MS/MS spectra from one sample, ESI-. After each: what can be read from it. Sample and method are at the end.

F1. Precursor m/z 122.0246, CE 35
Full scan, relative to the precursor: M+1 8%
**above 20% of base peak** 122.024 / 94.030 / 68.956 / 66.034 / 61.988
Neutral losses: CO to 94.030. Fragment formulas: 94.030 C5H4NO-, 66.034 C4H4N-. Tentative composition C6H4NO2-. tR 0.5 min.

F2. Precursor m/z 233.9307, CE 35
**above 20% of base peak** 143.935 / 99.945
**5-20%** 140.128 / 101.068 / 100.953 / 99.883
Likely inorganic or metal-containing ion. tR 0.5 min.

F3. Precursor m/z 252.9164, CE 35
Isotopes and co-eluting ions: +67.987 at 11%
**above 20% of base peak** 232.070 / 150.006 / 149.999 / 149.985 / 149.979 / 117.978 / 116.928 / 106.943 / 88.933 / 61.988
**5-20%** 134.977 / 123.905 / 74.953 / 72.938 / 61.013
Likely inorganic or metal-containing ion. tR 0.5 min.

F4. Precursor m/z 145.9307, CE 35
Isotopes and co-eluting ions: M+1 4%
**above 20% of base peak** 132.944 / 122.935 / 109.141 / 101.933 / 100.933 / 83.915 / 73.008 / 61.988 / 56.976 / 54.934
Likely inorganic or metal-containing ion. tR 0.5 min.

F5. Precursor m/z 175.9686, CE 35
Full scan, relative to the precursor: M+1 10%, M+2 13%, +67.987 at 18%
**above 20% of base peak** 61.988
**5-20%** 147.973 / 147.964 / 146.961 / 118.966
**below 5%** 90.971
Likely inorganic or metal-containing ion. tR 0.5 min.

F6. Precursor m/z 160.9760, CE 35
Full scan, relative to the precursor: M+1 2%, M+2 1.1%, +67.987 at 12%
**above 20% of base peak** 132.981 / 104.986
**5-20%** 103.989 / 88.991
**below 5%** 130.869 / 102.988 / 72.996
Likely inorganic or metal-containing ion. tR 0.5 min.

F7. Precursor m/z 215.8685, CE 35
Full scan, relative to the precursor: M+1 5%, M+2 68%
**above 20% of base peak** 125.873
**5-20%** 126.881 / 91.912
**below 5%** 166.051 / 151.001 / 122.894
Likely inorganic or metal-containing ion. tR 0.5 min.

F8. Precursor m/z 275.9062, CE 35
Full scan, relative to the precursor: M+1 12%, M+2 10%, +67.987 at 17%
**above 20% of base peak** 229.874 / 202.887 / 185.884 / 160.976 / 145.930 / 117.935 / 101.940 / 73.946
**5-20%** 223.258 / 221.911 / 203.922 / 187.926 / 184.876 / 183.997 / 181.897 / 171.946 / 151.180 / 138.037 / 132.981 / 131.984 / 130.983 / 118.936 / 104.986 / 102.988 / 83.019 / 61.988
Likely inorganic or metal-containing ion. tR 0.5 min.

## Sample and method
Sample origin: Vibrio cholerae
Mass spectrometer: Thermo Fusion Orbitrap
Sample: material: bacterial cells; method: rp neg; strain: N16961 background; sample source: Bacterial origin; factor: mutanat
Dataset: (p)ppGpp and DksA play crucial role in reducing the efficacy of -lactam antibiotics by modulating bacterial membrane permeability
